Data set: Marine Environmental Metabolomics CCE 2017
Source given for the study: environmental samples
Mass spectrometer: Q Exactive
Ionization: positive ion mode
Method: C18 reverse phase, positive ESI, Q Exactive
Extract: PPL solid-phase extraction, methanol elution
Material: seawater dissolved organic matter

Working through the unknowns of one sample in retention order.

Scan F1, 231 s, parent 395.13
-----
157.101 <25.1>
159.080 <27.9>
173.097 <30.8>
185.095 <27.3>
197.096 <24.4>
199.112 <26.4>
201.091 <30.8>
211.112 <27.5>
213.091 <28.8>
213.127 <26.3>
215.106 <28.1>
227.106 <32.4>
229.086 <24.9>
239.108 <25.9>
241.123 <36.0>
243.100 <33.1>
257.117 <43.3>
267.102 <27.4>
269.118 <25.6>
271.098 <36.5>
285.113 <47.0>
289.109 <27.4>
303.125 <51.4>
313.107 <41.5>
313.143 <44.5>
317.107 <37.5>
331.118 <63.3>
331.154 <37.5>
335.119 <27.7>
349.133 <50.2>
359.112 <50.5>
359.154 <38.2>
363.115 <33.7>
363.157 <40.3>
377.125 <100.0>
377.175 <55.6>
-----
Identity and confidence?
No formula scored well. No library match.

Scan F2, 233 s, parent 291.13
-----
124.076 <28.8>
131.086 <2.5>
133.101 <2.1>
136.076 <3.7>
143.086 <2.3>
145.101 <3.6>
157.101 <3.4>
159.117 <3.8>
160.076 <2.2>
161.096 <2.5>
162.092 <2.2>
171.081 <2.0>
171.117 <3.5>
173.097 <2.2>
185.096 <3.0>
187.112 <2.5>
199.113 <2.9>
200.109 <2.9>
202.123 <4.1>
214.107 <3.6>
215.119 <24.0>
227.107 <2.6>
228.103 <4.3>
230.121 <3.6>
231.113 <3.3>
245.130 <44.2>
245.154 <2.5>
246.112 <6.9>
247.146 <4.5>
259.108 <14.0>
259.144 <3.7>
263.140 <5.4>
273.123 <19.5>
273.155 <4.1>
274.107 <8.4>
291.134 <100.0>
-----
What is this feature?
By mass alone: 136.076 C8H10NO+, 131.086 C10H11+, 124.076 C7H10NO+. No formula scored well. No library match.

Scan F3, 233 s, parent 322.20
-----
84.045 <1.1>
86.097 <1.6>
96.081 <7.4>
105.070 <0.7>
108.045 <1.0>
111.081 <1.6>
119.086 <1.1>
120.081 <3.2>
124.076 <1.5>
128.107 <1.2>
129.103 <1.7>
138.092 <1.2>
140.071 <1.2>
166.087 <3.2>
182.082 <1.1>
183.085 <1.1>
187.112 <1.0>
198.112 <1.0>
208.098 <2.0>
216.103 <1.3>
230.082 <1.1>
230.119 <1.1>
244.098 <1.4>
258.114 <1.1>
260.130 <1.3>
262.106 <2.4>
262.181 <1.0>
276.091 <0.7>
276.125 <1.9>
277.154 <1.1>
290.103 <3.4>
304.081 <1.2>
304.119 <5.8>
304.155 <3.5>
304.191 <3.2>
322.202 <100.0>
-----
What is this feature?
By mass alone: 166.087 C9H12NO2+, 140.071 C7H10NO2+, 138.092 C8H12NO+, 129.103 C6H13N2O+, 128.107 C7H14NO+, 124.076 C7H10NO+, 120.081 C8H10N+, 119.086 C9H11+, 111.081 C7H11O+, 108.045 C6H6NO+, 105.070 C8H9+, 96.081 C6H10N+, 86.097 C5H12N+, 84.045 C4H6NO+. No formula scored well. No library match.

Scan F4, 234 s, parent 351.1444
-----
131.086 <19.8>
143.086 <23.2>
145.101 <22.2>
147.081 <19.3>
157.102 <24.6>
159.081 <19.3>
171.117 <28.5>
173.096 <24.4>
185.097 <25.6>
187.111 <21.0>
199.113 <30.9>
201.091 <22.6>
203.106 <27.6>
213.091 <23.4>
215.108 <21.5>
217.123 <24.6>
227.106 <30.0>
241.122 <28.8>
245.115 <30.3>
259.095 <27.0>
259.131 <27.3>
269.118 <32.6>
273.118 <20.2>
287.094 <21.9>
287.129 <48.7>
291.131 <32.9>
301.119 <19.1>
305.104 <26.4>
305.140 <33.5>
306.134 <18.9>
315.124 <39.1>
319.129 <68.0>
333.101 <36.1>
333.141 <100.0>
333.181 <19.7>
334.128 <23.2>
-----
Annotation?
By mass alone: 171.117 C13H15+, 143.086 C11H11+, 131.086 C10H11+. No formula scored well. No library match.

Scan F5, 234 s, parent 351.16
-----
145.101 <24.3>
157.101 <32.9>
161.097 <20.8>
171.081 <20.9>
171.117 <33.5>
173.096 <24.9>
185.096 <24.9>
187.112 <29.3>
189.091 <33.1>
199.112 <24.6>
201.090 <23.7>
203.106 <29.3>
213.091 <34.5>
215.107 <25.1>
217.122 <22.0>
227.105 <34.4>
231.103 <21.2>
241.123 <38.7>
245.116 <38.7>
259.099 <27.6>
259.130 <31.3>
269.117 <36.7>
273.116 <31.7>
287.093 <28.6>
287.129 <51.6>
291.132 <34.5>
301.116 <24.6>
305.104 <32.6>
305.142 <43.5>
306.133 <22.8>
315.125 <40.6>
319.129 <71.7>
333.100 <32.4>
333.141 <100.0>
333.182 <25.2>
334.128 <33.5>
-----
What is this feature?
Likely calcium adduct ion: CaC16H27N2O4+. Estimated probability 0.51.

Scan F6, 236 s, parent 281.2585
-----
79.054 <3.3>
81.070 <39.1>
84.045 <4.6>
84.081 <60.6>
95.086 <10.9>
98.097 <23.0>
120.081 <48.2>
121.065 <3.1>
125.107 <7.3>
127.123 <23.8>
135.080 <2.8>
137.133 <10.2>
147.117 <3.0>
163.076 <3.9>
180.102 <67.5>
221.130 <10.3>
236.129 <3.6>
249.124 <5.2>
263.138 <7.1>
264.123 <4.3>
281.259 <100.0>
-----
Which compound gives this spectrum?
By mass alone: 137.133 C10H17+, 127.123 C7H15N2+, 125.107 C7H13N2+, 98.097 C6H12N+, 95.086 C7H11+, 84.081 C5H10N+, 84.045 C4H6NO+, 81.070 C6H9+. No formula scored well. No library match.

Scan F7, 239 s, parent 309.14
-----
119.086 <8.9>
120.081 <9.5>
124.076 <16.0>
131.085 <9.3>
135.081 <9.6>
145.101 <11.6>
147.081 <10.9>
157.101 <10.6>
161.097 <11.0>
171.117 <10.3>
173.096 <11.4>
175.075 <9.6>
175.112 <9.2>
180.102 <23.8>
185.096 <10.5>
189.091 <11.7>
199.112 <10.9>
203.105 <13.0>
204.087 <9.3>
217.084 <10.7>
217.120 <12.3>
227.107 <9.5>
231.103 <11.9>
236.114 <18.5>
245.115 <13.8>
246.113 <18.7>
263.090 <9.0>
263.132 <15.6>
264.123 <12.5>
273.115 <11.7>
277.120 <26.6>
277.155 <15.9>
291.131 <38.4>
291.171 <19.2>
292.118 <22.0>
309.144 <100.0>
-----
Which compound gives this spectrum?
Likely calcium adduct ion: CaC10H27N3O3S+. Estimated probability 0.60.

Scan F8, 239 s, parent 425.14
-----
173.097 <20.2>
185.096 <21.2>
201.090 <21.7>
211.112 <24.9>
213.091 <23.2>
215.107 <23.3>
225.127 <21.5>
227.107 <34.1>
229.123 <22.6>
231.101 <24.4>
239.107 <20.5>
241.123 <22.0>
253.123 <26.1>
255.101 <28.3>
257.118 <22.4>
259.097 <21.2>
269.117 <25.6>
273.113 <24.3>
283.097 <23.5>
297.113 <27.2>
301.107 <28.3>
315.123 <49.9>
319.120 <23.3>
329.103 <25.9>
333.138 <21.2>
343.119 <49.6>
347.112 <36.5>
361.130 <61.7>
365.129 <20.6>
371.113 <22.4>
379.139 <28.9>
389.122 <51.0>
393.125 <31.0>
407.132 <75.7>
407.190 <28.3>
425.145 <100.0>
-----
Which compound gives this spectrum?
Likely calcium adduct ion: CaC15H31NO8S+. Estimated probability 0.70.
